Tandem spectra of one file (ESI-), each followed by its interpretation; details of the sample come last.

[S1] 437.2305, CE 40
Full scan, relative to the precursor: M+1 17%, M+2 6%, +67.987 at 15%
strong (>30%): 269.2119 [C16H29O3- (loss of C4H9O5P)] 437.2291 [C20H38O8P- precursor]
medium (5-30%): 78.9578 [O3P-] 110.9840 [CH4O4P-] 167.0104 [C4H8O5P-] 219.0809 [C16H11O-] 251.2015 [C16H27O2- (loss of C4H11O6P)]
weak (<5%): 80.9636 157.0851 [C8H13O3-] 164.9260 269.2395 270.2141 376.9866 416.9813
Annotation?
Best ion formula, uncertain: C20H38O8P-. Observed at 434 s.

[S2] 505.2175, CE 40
strong (>30%): 78.9577 [O3P-] 152.9948 253.2179 267.2328 [C17H31O2-] 269.2119 [C16H29O3-] 437.2296 [C20H38O8P- (loss of CHNaO2)]
medium (5-30%): 140.0298 158.9315 164.9266 167.0113 174.9551 242.9412 256.7161 269.2420 297.9232 310.9860 340.9810 360.9896 371.0368 396.9884 404.9810 424.9891 444.9890 464.9873 484.9962 487.0255
Which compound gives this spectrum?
Best ion formula, uncertain: C21H39NaO10P-. This ion alone may not settle the call. The spectrum may be mixed. Observed at 435 s.

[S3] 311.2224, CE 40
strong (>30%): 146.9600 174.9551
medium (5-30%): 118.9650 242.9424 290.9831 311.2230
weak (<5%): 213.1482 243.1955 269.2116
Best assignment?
Best ion formula, uncertain: C18H31O4-. The call may need more than this one scan. Much of the strong signal is not assigned to this ion. The spectrum may be mixed. Observed at 433 s.

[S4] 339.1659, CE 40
strong (>30%): 96.9588 [HO4S-] 339.1655 [C15H31O4S2- precursor]
medium (5-30%): 174.8770 218.8668 278.9844 290.9860 298.9919 318.9837
weak (<5%): 130.8871 171.1377 [C10H19O2- (loss of C5H12O2S2)] 183.0102 250.9921
Annotation?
Likely formula C15H32O4S2 ([M-H]-, ion C15H31O4S2-). A better scan would help confirm this. The spectrum may be mixed. Observed at 433 s.
Possible structures for C15H32O4S2 [M-H]- (probability): CCCCCCCCCCCCSCCCOS(=O)(=O)O (in silico): 0.14; something else: 0.86

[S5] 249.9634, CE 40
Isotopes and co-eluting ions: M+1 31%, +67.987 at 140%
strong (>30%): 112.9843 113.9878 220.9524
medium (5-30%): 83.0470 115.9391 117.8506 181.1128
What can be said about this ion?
Likely inorganic or metal-containing ion. Observed at 432 s.

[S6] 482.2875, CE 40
strong (>30%): 285.2430 [C17H33O3- (loss of C5H12NO5P)]
medium (5-30%): 78.9577 [O3P-] 482.2886 [C22H45NO8P- precursor]
weak (<5%): 285.2068 [C16H29O4- (loss of C6H16NO4P)]
Which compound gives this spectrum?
Tentatively the lipid LPE 17:0;O (C22H46NO8P, [M-H]-). A better scan would help confirm this. The spectrum may be mixed. Observed at 434 s.

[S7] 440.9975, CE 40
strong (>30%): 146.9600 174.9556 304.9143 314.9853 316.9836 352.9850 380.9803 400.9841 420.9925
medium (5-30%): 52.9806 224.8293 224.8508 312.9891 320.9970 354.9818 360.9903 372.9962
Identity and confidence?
Likely inorganic or metal-containing ion. The spectrum may be mixed. Observed at 432 s.

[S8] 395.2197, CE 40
strong (>30%): 227.2011 [C14H27O2- (loss of C4H9O5P)]
medium (5-30%): 75.0076 [C2H3O3-] 78.9578 [O3P-] 102.9477 110.9840 [CH4O4P-] 146.9376 167.0105 [C4H8O5P-] 190.9274 221.2776 314.9831 327.2186 327.2659 354.9952 374.9933 395.2173 [C18H36O7P- precursor]
weak (<5%): 227.1752 228.2041 326.9882 328.9848 334.9922 336.2230
Best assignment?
Likely formula C18H37O7P ([M-H]-, ion C18H36O7P-). Likely class: Glycerophospholipids. A better scan would help confirm this. The spectrum may be mixed. Observed at 432 s.
Possible structures for C18H37O7P [M-H]- (probability): (2-methoxy-3-phosphonooxypropyl) tetradecanoate, CCCCCCCCCCCCCC(=O)OCC(COP(=O)(O)O)OC: 0.09; CCCCCCCCCCCCCC(=O)OCC(O)COP(=O)(O)OC (in silico): 0.07; something else: 0.84

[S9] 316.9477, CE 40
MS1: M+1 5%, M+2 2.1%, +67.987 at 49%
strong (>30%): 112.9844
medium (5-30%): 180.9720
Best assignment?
Likely salt cluster ion: C5HO6F6Na2-. Observed at 433 s.

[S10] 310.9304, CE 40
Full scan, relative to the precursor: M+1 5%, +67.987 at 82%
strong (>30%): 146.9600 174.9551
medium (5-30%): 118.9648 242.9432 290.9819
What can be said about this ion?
Likely inorganic or metal-containing ion. Observed at 435 s.

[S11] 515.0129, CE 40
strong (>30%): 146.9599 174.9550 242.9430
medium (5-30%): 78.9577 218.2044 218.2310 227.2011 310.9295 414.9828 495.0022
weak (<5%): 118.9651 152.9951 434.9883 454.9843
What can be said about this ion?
Likely inorganic or metal-containing ion. The spectrum may be mixed. Observed at 433 s.

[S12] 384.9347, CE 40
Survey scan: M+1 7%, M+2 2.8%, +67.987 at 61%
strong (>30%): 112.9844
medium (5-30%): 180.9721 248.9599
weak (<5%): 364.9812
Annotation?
Likely salt cluster ion: C6O6F9Na2-. Observed at 433 s.

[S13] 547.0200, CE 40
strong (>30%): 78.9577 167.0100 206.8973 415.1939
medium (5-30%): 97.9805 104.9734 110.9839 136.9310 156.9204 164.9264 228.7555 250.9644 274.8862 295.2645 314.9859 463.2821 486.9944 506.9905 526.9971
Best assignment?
Likely inorganic or metal-containing ion. The spectrum may be mixed. Observed at 434 s.

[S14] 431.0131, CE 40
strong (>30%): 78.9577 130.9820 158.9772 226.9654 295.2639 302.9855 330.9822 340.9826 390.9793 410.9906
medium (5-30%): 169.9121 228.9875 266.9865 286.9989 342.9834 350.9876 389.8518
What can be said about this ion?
Likely inorganic or metal-containing ion. The spectrum may be mixed. Observed at 432 s.

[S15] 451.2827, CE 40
strong (>30%): 283.2641 [C18H35O2- (loss of C4H9O5P)]
medium (5-30%): 78.9577 [O3P-] 266.9862 283.2276 [C17H31O3- (loss of C5H13O4P)] 314.9867 350.9864 390.9857 410.9927 430.9919 451.2881
weak (<5%): 110.9743 185.0202 227.9988 246.9996 278.9861 283.1935 284.2664 302.9857 306.9818 370.9839
Annotation?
Likely formula C22H45O7P ([M-H]-, ion C22H44O7P-). The spectrum may be mixed. Observed at 433 s.
Possible structures for C22H45O7P [M-H]- (probability): CCCCCCCCCCCCCCCCCC(=O)OCC(O)COP(=O)(O)OC: 0.34; (2-methoxy-3-phosphonooxypropyl) octadecanoate, CCCCCCCCCCCCCCCCCC(=O)OCC(COP(=O)(O)O)OC: 0.06; something else: 0.60

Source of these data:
Organism or sample type: Edwardsiella tarda
Instrument: Agilent 6470A
Preparation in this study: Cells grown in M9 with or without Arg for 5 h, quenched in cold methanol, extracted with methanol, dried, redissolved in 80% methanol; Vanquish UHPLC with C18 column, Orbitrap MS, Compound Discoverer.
Medium: M9 minimal medium
Strain: ATCC 15947
Treatment: control (no arginine)
Time: 5 h
Material: Bacterial cells
Data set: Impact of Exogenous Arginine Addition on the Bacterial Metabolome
